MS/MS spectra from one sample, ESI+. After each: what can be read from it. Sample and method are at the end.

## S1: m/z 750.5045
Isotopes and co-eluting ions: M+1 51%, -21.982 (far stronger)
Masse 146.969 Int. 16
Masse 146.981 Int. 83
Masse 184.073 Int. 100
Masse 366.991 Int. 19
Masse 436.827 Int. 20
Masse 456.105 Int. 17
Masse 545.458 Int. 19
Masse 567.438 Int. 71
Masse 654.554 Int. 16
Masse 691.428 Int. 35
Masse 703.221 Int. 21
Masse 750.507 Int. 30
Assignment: Ion formula probably C40H74NNaO8P+. Class: Glycerophospholipids. Confidence 0.89. Observed at 7.5 min. CE 30.
Annotated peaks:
  750.507 = C40H74NNaO8P+ (precursor)
  691.428 = C37H65NaO8P+ (C3H9N lost)
  545.458 = C38H59NO+•
  146.981 = C2H5NaO4P+

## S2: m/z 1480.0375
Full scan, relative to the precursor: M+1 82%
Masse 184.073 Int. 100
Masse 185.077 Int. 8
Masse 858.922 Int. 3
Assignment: Ion formula probably C82H149N2O16P2+. Observed at 7.5 min. CE 30.
Annotated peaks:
  184.073 = C5H15NO4P+

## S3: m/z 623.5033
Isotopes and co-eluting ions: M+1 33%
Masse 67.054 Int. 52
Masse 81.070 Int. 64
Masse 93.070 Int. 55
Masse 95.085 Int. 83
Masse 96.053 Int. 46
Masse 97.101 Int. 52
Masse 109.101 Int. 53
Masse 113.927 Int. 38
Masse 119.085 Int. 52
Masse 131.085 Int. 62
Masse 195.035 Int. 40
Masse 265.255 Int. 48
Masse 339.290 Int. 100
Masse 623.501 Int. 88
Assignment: Ion formula probably C41H67O4+. Confidence 0.67. Observed at 7.5 min. CE 30.
Annotated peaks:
  623.501 = C41H67O4+ (precursor)
  131.085 = C10H11+
  119.085 = C9H11+
  109.101 = C8H13+
  97.101 = C7H13+
  95.085 = C7H11+
  93.070 = C7H9+
  81.070 = C6H9+
  67.054 = C5H7+

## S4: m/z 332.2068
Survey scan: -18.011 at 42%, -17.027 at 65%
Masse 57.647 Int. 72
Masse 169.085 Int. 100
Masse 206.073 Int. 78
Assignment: Ion formula probably C16H30NO6+. This scan alone may not settle the call. Much of the strong signal is not assigned to this ion. Observed at 7.5 min. CE 30.

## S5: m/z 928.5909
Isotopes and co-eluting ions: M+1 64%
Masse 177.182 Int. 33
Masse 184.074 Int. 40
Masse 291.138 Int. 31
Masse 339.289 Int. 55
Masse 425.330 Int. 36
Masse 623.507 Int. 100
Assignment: Ion formula probably C49H87NO13P+. Confidence 0.69. Observed at 7.5 min. CE 30.
Annotated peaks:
  623.507 = C34H71O9+
  339.289 = C21H39O3+
  291.138 = C20H19O2+
  184.074 = C5H15NO4P+

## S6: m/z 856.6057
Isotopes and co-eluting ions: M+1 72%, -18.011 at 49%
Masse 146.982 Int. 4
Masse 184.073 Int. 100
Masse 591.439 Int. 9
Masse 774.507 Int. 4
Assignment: A weak lead: PS 41:3, C47H86NO10P, [M+H]+. This scan alone may not settle the call. Confidence 0.67. Observed at 7.5 min. CE 30.
Annotated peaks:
  184.073 = C5H15NO4P+

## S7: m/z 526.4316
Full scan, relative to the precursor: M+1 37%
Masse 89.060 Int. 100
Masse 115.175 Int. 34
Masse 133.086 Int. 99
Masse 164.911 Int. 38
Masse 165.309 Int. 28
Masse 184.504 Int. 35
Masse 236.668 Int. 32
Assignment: C27H60NO8+; most likely C27H56O8 as [M+NH4]+. No structure assigned. This scan alone may not settle the call. Confidence 0.83. Observed at 7.5 min. CE 30.
Candidates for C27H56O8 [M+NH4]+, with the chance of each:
  CCCCCCCCCCCCCOCCOCCOCCOCCOCCOCCOCCO: 0.21
  CCCCCCCCCCCC(C)OCCOCCOCCOCCOCCOCCOCCO (in silico): 0.05
  other: 0.74

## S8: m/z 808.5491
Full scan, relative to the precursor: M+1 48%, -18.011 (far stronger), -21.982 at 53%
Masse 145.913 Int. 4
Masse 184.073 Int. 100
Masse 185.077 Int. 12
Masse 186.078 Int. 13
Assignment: C45H79NO9P+; most likely C45H78NO9P as [M+H]+. No structure assigned. Class: Glycerophospholipids. Confidence 0.72. Observed at 7.5 min. CE 30.
Annotated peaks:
  184.073 = C5H15NO4P+

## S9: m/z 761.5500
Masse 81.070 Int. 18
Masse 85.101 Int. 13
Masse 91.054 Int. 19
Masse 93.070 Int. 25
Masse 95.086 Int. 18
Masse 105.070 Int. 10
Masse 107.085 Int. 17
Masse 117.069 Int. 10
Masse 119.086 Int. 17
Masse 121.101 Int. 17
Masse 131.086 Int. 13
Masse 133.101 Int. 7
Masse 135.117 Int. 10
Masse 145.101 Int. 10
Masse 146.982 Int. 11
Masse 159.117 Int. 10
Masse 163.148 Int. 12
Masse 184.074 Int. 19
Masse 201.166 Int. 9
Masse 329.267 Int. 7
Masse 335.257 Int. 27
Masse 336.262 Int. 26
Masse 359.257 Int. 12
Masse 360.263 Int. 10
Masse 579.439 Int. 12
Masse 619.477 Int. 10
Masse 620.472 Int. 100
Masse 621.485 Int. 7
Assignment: Fragments with one fitting formula: 163.148 C12H19+, 159.117 C12H15+, 133.101 C10H13+, 121.101 C9H13+, 119.086 C9H11+, 117.069 C9H9+, 107.085 C8H11+, 105.070 C8H9+, 95.086 C7H11+, 93.070 C7H9+, 91.054 C7H7+, 85.101 C6H13+, 81.070 C6H9+. The spectrum may be mixed. Observed at 7.5 min. CE 30.

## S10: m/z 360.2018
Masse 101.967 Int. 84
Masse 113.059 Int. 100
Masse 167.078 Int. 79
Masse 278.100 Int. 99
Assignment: Ion formula probably C17H30NO7+. Another ion of the same compound would help confirm this. Much of the strong signal is not assigned to this ion. The spectrum may be mixed. Observed at 7.5 min. CE 30.

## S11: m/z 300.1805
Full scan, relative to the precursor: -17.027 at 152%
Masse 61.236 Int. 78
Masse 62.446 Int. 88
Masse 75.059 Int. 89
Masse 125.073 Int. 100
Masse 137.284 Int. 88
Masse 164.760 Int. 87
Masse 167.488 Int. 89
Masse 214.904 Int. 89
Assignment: Ion formula probably C15H26NO5+. This scan alone may not settle the call. Much of the strong signal is not assigned to this ion. Observed at 7.5 min. CE 30.

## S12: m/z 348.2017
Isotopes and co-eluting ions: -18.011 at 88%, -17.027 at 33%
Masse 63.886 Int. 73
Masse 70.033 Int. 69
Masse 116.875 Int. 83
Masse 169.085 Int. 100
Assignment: Ion formula probably C16H30NO7+. This scan alone may not settle the call. Much of the strong signal is not assigned to this ion. Observed at 7.5 min. CE 30.

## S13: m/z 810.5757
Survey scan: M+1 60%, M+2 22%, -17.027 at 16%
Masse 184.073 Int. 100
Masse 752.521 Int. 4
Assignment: Ion formula probably C42H83NO11P+. What was isolated is the M+2 isotope of that ion. Confidence 0.74. Observed at 7.5 min. CE 30.

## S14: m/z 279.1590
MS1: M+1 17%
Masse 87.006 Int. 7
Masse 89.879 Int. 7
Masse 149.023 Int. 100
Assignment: Ion formula probably C16H23O4+. Class: Benzene and substituted derivatives. Confidence 0.89. Observed at 7.5 min. CE 30.
Annotated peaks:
  149.023 = C8H5O3+
Candidates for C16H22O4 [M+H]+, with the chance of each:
  Diisobutyl phthalate, CC(C)COC(=O)c1ccccc1C(=O)OCC(C)C: 0.26
  Dibutyl phthalate, CCCCOC(=O)c1ccccc1C(=O)OCCCC: 0.05
  Octyl hydrogen phthalate, CCCCCCCCOC(=O)c1ccccc1C(=O)O: 0.04
  other: 0.65

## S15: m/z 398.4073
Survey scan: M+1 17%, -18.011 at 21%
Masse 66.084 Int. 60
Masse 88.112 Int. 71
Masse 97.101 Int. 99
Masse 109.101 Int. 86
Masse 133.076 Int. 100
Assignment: Ion formula probably C26H53O2+. What was isolated is the M+1 isotope of that ion. Observed at 7.5 min. CE 30.

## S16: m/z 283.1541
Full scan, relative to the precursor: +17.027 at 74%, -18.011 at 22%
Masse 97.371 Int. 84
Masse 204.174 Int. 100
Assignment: Ion formula probably C15H23O5+. This scan alone may not settle the call. Much of the strong signal is not assigned to this ion. Observed at 7.5 min. CE 30.

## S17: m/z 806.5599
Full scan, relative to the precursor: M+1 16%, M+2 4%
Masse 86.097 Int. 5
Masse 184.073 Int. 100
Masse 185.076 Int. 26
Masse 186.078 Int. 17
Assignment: Probably PC 38:7, C46H78NO8P, as [M+H]+. What was isolated is the M+2 isotope of that ion. Confidence 0.70. Observed at 7.5 min. CE 30.

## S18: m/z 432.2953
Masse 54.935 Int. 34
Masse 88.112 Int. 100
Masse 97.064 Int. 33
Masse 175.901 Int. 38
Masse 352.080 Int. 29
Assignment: Ion formula probably C22H42NO7+. This scan alone may not settle the call. Confidence 0.70. The spectrum may be mixed. Observed at 7.5 min. CE 30.
Annotated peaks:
  97.064 = C6H9O+
  88.112 = C5H14N+

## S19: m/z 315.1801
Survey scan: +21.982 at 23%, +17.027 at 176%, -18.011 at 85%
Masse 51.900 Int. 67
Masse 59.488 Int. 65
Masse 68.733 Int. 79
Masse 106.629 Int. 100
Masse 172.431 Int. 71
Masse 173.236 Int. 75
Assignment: Ion formula probably C16H27O6+. Another ion of the same compound would help confirm this. Much of the strong signal is not assigned to this ion. Observed at 7.5 min. CE 30.

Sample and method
Organism: Caenorhabditis elegans
Mass spectrometer: Thermo Orbitrap ID-X Tribrid
Study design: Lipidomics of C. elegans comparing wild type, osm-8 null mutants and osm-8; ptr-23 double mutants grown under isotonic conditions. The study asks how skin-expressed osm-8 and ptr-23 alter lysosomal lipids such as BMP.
Medium: NGM plates with OP50, 51 mM NaCl
Method: positive mode lipidomics, C18
Genotype: wild type
Material: whole worms (day 1 adults)
Time: day 1 adult
Study: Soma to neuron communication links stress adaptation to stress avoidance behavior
